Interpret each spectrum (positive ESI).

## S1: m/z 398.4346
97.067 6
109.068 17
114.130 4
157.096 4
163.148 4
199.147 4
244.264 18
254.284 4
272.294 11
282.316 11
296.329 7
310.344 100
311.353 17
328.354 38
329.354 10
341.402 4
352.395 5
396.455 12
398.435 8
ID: Best ion formula, uncertain: C26H56NO+. This scan alone may not settle the call. Elutes at 9.6 min.

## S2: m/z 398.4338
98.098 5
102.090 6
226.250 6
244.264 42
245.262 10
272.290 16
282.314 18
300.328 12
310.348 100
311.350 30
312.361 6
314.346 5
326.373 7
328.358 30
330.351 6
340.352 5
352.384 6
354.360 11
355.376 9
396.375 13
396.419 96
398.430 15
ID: Best ion formula, uncertain: C26H56NO+. This scan alone may not settle the call. Elutes at 9.6 min.

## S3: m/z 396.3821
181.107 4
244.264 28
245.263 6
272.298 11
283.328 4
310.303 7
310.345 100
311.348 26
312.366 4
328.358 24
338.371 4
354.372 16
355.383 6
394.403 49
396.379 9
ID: Best ion formula, uncertain: C25H50NO2+. This scan alone may not settle the call. Elutes at 9.7 min.

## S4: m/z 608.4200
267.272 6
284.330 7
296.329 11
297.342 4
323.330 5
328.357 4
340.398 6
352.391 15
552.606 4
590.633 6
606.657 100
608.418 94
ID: Best ion formula, uncertain: C36H60NNaO3P+. This ion alone may not settle the call. Elutes at 9.7 min.

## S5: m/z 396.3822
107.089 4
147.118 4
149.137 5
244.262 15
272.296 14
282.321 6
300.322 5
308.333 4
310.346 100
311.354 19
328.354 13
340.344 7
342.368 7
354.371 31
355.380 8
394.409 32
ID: Best ion formula, uncertain: C25H50NO2+. This scan alone may not settle the call. (p = 0.86). Elutes at 9.7 min.
Peaks: 310.346: C21H44N+ (C4H6O2 lost); 308.333: C21H42N+ (C4H8O2 lost); 272.296: C17H38NO+; 147.118: C11H15+

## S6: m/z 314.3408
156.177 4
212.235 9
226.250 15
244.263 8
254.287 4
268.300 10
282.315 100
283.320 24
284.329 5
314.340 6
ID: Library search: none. Formula candidates: C20H44NO+ 0.52. If right, neutral C20H43NO, [M+H]+. Assuming C20H44NO+: fragment formulas: 282.315 C19H40N+, 268.300 C18H38N+, 244.263 C15H34NO+. Precursor loses CH4O to 282.315. Elutes at 9.7 min.

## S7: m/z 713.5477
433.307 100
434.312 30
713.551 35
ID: Best ion formula, uncertain: C46H74NaO4+. Likely class: Steroids and steroid derivatives. (p = 0.63). Elutes at 9.8 min.
Possible structures for C46H74O4 [M+Na]+ (probability): CCCCCC=CCC=CCCCCCCCC(=O)OC1CCC2(C)C3CCC4(C)C(C(C)C=CC(C)C(C)C)CCC4C34C=CC2(C1)OO4, p=0.30; Erinarol B, CCCCCC=CCC=CCCCCCCCC(=O)OC1C2=C3CCC(C(C)C=CC(C)C(C)C)C3(C)CCC2C2(C)CCC(O)CC23OC13, p=0.06; CCCCCC=CCC=CCCCCCCCC(=O)OC1CCC2(C)C3CCC4(C)C(CCC4C(C)C=CC(C)C(C)C)C3=CC(=O)C2(O)C1 (in silico), p=0.03; not listed, p=0.61
Peaks: 713.551: C46H74NaO4+ (precursor); 433.307: C28H42NaO2+

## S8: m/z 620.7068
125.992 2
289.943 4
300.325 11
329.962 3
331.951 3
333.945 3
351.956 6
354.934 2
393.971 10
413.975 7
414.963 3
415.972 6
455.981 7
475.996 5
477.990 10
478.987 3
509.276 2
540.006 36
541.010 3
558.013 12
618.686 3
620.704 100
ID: Reads as inorganic or metal-containing ion. (p = 0.80). Elutes at 9.8 min.

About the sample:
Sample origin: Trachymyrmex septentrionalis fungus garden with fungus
Acquired on: maXis
Run details: method: C18 reverse phase, ESI positive, maXis Q-TOF; material: fungus garden; extract: dichloromethane-methanol 2:1; strain: JKS1884
Title: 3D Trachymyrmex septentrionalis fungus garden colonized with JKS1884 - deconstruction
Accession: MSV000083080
